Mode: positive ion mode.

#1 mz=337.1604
70.0652:8[C4H8N+] 112.0758:33[C6H10NO+] 116.0706:3 140.0707:14[C7H10NO2+ loss of C6H15NO6] 158.0813:100[C7H12NO3+ loss of C6H13NO5] 319.1295:3
-> C13H25N2O8+; most likely C13H21NO8 as [M+NH4]+. No structure assigned. Class: Carboxylic acids and derivatives. Eluted at 2.3 min.
Candidates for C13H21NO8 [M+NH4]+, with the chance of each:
- CC(=O)N1CCCC1C(=O)OC1OC(CO)C(O)C(O)C1O (in silico) (16%)
- something else (84%)

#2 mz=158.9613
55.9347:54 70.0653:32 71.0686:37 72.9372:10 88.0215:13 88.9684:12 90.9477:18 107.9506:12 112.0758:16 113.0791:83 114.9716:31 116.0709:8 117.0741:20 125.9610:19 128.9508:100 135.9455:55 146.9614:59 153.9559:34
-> Likely inorganic or metal-containing ion. Eluted at 2.6 min.

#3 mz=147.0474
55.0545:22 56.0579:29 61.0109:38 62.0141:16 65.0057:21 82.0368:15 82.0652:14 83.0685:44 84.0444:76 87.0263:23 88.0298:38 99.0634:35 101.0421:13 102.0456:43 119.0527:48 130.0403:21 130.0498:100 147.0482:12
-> The ion is C6H11O2S+. This ion alone may not settle the call. Some main peaks are unassigned, so the spectrum may be mixed. Eluted at 2.1 min.

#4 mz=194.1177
58.0654:7[C3H8N+ loss of C8H8O2] 82.0652:6[C5H8N+ loss of C6H8O2] 84.0808:23[C5H10N+ loss of C6H6O2] 87.0263:2 88.0758:22[C4H10NO+ loss of C7H6O] 107.0492:28[C7H7O+ loss of C4H9NO] 126.0105:5 128.0707:15[C6H10NO2+ loss of C5H6] 130.0864:15[C6H12NO2+ loss of C5H4] 135.0441:22[C8H7O2+ loss of C3H9N] 148.0791:33 194.1177:100[C11H16NO2+ precursor]
-> C11H16NO2+; most likely C11H16NO2 as [M]+. No structure assigned. Eluted at 2.3 min.
Candidates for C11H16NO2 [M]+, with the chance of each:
- C[N+](C)(C)CC(=O)c1ccc(O)cc1 (in silico) (21%)
- something else (79%)

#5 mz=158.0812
70.0652:66[C4H8N+ pyrrolinium (proline/pyrrolidine immonium)] 112.0758:100[C6H10NO+ loss of CH2O2] 116.0707:26[C5H10NO2+ loss of C2H2O] 125.0031:3 126.0072:2 140.0706:8[C7H10NO2+ loss of H2O] 158.0812:30[C7H12NO3+ precursor]
-> [M+H]+ of C7H11NO3, probably N-acetylproline, CC(=O)N1CCCC1C(=O)O. Class: Carboxylic acids and derivatives. Eluted at 2.7 min.
Candidates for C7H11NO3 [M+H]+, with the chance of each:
- N-acetylproline, CC(=O)N1CCCC1C(=O)O (82%)
- something else (18%)

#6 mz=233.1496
56.0498:4[C3H6N+ loss of C7H15NO4] 58.0654:2 74.0601:100[C3H8NO+ loss of C7H13NO3] 86.0964:10[C5H12N+ loss of C5H9NO4] 101.0711:3 117.0698:3 132.1020:28[C6H14NO2+ loss of C4H7NO2] 169.1335:3 187.1125:3 187.1442:17[C9H19N2O2+ loss of CH2O2] 215.1389:4[C10H19N2O3+ loss of H2O] 233.1498:7[C10H21N2O4+ precursor]
-> C10H21N2O4+; most likely C10H20N2O4 as [M+H]+. No structure assigned. Class: Carboxylic acids and derivatives. Eluted at 2.6 min.
Candidates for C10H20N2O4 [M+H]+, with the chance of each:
- Threonylleucine, CC(C)CC(NC(=O)C(N)C(C)O)C(=O)O (30%)
- Thr-Ile, CCC(C)C(NC(=O)C(N)C(C)O)C(=O)O (10%)
- something else (60%)

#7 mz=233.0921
88.0394:11[C3H6NO2+ loss of C9H7NO] 117.0699:6[C9H9+ loss of C3H4N2O3] 146.0601:100[C9H8NO+ loss of C3H5NO2] 187.1118:5 233.0922:73[C12H13N2O3+ precursor]
-> [M+H]+ of C12H12N2O3; best candidate, uncertain: 2-amino-3-(4-oxoquinolin-1-yl)propanoic acid, NC(Cn1ccc(=O)c2ccccc21)C(=O)O. Eluted at 1.8 min.
Candidates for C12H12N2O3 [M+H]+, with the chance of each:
- 2-amino-3-(4-oxoquinolin-1-yl)propanoic acid, NC(Cn1ccc(=O)c2ccccc21)C(=O)O (55%)
- something else (45%)

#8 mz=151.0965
89.0597:100[C4H9O2+ (*CCOCCO)] 95.0685:6 100.0244:6 105.0036:4 107.0695:5[C4H11O3+ loss of C2H4O] 110.0090:2 118.0352:3 123.0636:8 128.0193:27 133.0863:2 146.0301:4 151.0970:4[C6H15O4+ precursor]
-> [M+H]+ of C6H14O4, probably Triethylene glycol, OCCOCCOCCO. Class: Organooxygen compounds. Eluted at 1.6 min.
Candidates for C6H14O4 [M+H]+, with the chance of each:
- Triethylene glycol, OCCOCCOCCO (79%)
- something else (21%)

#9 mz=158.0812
69.0335:5[C4H5O+ loss of C3H7NO2] 70.0652:26[C4H8N+ pyrrolinium (proline/pyrrolidine immonium)] 72.0446:10[C3H6NO+ loss of C4H6O2] 84.0443:4[C4H6NO+ loss of C3H6O2] 84.0808:5[C5H10N+ loss of C2H2O3] 87.0441:12[C4H7O2+ loss of C3H5NO] 94.0651:4 106.9917:3 112.0757:100[C6H10NO+ loss of CH2O2] 116.0708:13[C5H10NO2+ loss of C2H2O] 125.0024:7 140.0705:18[C7H10NO2+ loss of H2O] 158.0813:81[C7H12NO3+ precursor]
-> [M+H]+ of C7H11NO3, probably N-acetylproline, CC(=O)N1CCCC1C(=O)O. Class: Carboxylic acids and derivatives. Eluted at 2.1 min.
Candidates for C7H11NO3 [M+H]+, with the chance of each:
- N-acetylproline, CC(=O)N1CCCC1C(=O)O (79%)
- something else (21%)

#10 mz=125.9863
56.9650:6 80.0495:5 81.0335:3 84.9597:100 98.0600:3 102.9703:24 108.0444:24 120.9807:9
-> Reads as calcium adduct ion (CaC3H4NO2+). Eluted at 2.5 min.

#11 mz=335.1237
116.0695:2 289.1182:17[C15H17N2O4+ loss of CH2O2] 317.1131:100[C16H17N2O5+ loss of H2O] 335.1237:24[C16H19N2O6+ precursor]
-> C16H19N2O6+; most likely C16H18N2O6 as [M+H]+. No structure assigned. Eluted at 2.6 min.
Candidates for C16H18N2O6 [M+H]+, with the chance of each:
- O=C1C2C3C=CC(C2C(=O)N1CCO)C1C(=O)N(CCO)C(=O)C31 (13%)
- O=C(O)CCC(NC(Cc1c[nH]c2ccccc12)C(=O)O)C(=O)O (6%)
- O=C1C=C(N2CCCC2C(=O)O)C(=O)C=C1N1CCCC1C(=O)O (4%)
- something else (77%)

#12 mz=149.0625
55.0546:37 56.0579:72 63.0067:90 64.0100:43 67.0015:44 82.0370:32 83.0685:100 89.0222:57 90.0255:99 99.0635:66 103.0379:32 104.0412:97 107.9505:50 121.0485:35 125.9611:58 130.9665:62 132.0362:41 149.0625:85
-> Mass differences fit NH3 to 132.0362, CH3NO to 104.0412. Small ions: 55.0546 C4H7+. No confident formula. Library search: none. Eluted at 2.0 min.

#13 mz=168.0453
70.0653:3[C4H8N+ (*CCCC#N)] 84.8652:2 84.9596:33 85.9631:5 89.0598:25 102.9700:9 104.0472:38[C5H7NNa+ loss of CH4OS] 109.0276:2 116.9660:4 139.9811:7 140.0711:2 150.0553:4 151.0966:18 168.0453:100[C6H11NNaOS+ precursor]
-> [M+Na]+ of C6H11NOS, probably 5-methylsulfinylpentyl nitrile, C[S+]([O-])CCCCC#N. Eluted at 2.1 min.
Candidates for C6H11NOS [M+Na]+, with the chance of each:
- 5-methylsulfinylpentyl nitrile, C[S+]([O-])CCCCC#N (74%)
- something else (26%)

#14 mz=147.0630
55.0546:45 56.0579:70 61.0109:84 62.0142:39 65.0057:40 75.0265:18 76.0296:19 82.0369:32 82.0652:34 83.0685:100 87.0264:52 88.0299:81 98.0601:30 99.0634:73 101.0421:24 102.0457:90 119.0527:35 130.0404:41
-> Small ions: 82.0652 C5H8N+. No confident formula. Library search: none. Eluted at 2.0 min.

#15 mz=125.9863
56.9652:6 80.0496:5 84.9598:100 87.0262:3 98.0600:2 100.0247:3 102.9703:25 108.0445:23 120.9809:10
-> Reads as calcium adduct ion (CaC3H4NO2+). Eluted at 2.0 min.

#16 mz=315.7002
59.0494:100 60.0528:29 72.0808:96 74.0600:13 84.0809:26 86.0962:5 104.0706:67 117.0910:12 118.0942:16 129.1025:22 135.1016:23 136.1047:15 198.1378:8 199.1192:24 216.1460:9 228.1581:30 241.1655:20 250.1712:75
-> Small ions: 104.0706 C4H10NO2+, 84.0809 C5H10N+, 74.0600 C3H8NO+, 72.0808 C4H10N+, 59.0494 C3H7O+. Commonly read as 84.0809 (lysine or pipecolate immonium), though other structures fit. No confident formula. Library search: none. Eluted at 2.7 min.

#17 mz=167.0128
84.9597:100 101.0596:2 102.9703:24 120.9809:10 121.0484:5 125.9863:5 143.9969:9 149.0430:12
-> Likely inorganic or metal-containing ion. Eluted at 2.1 min.

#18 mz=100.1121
55.0545:14[C4H7+ loss of C2H7N] 83.0855:100[C6H11+ loss of NH3] 100.1121:35[C6H14N+ precursor]
-> The ion is C6H14N+. Class: Organonitrogen compounds. Eluted at 1.7 min.

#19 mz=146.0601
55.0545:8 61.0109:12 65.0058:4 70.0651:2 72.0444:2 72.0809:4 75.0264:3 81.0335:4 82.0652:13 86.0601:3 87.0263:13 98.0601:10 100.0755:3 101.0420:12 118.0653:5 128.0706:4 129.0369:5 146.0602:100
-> Ion formula probably C9H8NO+. Possibly formed in the source. Eluted at 1.8 min.

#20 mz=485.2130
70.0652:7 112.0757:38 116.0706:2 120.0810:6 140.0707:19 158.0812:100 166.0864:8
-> Tentative formulas, best first: C22H33N2O10+ (score 0.81, explains 100%). If C22H33N2O10+: peaks explained: 166.0864 C9H12NO2+, 158.0812 C7H12NO3+, 140.0707 C7H10NO2+, 120.0810 C8H10N+, 112.0757 C6H10NO+, 70.0652 C4H8N+. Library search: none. Eluted at 2.2 min.

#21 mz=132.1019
61.0109:22 72.0808:15[C4H10N+ loss of C2H4O2] 86.0964:100[C5H12N+ loss of CH2O2] 132.1020:4[C6H14NO2+ precursor]
-> Tentatively Leucine, CC(C)CC(N)C(=O)O or a related isomer (C6H13NO2, [M+H]+). Class: Carboxylic acids and derivatives. Eluted at 1.6 min.
Candidates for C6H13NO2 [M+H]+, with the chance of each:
- Leucine, CC(C)CC(N)C(=O)O (54%)
- Isoleucine, CCC(C)C(N)C(=O)O (9%)
- something else (37%)

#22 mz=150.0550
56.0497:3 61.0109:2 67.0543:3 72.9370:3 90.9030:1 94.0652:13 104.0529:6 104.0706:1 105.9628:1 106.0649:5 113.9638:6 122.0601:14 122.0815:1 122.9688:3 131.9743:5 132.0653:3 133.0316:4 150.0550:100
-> The ion is C8H8NO2+. Eluted at 1.7 min.

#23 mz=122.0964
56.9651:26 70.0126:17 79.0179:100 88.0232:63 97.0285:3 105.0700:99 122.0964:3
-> The ion is C8H12N+. This scan alone may not settle the call. Some main peaks are unassigned, so the spectrum may be mixed. Eluted at 2.7 min.

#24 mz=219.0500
61.0287:11[C2H5O2+ loss of C6H6O5] 62.0602:4 71.0129:15[C3H3O2+ loss of C5H8O5] 75.0441:37[C3H7O2+ loss of C5H4O5] 87.0440:13[C4H7O2+ loss of C4H4O5] 89.0234:8[C3H5O3+ loss of C5H6O4] 103.0390:61[C4H7O3+ loss of C4H4O4] 131.0339:12[C5H7O4+ loss of C3H4O3] 132.1020:3 154.9320:13 159.0289:100[C6H7O5+ loss of C2H4O2] 172.9423:64 187.0245:9[C7H7O6+ loss of CH4O] 190.9532:70 191.0819:7 195.9583:14 213.9691:11 219.0498:5[C8H11O7+ precursor]
-> Ion formula probably C8H11O7+. Eluted at 2.6 min.

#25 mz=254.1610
167.1178:2 194.1289:13[C10H16N3O+ loss of CH4N2O] 195.1128:92[C10H15N2O2+ loss of CH5N3] 237.1346:8[C11H17N4O2+ loss of NH3] 254.1610:100[C11H20N5O2+ precursor]
-> Tentatively Verpacamide A, NC(N)=NCCCC1NC(=O)C2CCCN2C1=O or a related isomer (C11H19N5O2, [M+H]+). Class: Carboxylic acids and derivatives. Eluted at 1.6 min.
Candidates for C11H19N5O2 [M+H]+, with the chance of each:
- Verpacamide A, NC(N)=NCCCC1NC(=O)C2CCCN2C1=O (60%)
- something else (40%)

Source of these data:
Organism: Arabidopsis thaliana
MS platform: Q Exactive
Sample metadata: genotype: tt4-2 mutant expressing kava SPS2
Title: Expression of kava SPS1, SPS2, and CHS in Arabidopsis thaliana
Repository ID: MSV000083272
